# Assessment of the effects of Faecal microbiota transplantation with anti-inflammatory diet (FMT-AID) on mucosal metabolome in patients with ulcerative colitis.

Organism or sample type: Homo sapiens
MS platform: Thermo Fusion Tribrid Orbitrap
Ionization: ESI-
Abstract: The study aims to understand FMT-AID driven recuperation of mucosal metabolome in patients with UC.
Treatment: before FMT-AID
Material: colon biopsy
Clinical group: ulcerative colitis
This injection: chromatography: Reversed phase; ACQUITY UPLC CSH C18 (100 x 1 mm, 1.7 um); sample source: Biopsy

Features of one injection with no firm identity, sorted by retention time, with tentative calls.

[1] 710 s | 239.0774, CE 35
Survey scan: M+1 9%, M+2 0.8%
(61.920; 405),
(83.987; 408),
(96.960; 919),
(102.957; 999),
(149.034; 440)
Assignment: Best ion formula, uncertain: C8H15O8-. Some main peaks are unassigned, so the spectrum may be mixed.

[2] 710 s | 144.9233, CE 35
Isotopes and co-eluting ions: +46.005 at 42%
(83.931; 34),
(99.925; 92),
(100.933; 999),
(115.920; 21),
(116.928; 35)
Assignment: Reads as inorganic or metal-containing ion. (p = 0.80)

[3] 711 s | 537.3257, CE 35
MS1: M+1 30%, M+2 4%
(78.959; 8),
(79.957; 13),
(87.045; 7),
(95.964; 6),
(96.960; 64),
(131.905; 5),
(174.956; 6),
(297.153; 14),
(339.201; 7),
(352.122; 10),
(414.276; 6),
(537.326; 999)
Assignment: Best ion formula, uncertain: C30H49O6S-. (p = 0.52).
Assigned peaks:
  537.326 C30H49O6S- (precursor)
  297.153 C16H25O3S-
  96.960 HO4S-
  87.045 C4H7O2-
Ranked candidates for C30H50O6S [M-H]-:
  CC(C)=CC(O)CC(C)C1CCC2(C)C3CCC4C(C)(CO)C(OS(=O)(=O)O)CCC45CC35CCC12C: 13%
  C=C(CCC(C)C1CCC2C3=C(C(O)CC21C)C1(C)CC(O)C(OS(=O)(=O)O)C(C)(C)C1CC3)C(C)C: 9%
  C=C(C)C(C=CC(C)C1CCC2C3CC(OS(=O)(=O)O)C4CC(O)C(O)CC4(C)C3CCC12C)C(C)C: 3%
  none of these: 75%

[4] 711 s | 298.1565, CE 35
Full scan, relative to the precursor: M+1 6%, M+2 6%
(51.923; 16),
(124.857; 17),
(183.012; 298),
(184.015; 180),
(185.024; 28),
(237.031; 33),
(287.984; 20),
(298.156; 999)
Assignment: C16H25O3S-; most likely C16H26O3S as [M-H]-. No structure assigned. What was isolated is the M+1 isotope of that ion. (p = 0.93)

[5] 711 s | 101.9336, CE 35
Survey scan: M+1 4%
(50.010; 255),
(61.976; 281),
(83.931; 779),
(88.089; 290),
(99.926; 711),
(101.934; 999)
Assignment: Reads as inorganic or metal-containing ion. (p = 0.65)

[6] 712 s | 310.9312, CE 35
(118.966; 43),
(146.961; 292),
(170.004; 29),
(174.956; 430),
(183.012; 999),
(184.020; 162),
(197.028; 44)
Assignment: Reads as inorganic or metal-containing ion. This scan alone may not settle the call. (p = 0.78) The spectrum may be mixed.

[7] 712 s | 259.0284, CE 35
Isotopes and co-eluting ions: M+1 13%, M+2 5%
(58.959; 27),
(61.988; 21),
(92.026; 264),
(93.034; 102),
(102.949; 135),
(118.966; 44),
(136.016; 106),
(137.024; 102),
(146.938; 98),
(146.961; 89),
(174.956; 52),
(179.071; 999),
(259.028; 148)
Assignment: Likely propyl 4-hydroxybenzoate sulfate, CCCOC(=O)c1ccc(OS(=O)(=O)O)cc1 (C10H12O6S, [M-H]-). (p = 0.76).
Assigned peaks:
  259.028 C10H11O6S- (precursor)
  179.071 C10H11O3- loss of SO3
  137.024 C7H5O3- loss of C3H6O3S
  136.016 C7H4O3-•
  93.034 C6H5O- loss of C4H6O5S
  92.026 C6H4O-•
Ranked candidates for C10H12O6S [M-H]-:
  propyl 4-hydroxybenzoate sulfate, CCCOC(=O)c1ccc(OS(=O)(=O)O)cc1: 76%
  none of these: 24%

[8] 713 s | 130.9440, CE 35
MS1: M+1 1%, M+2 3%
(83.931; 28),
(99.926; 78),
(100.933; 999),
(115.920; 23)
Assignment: Reads as inorganic or metal-containing ion. (p = 0.80)
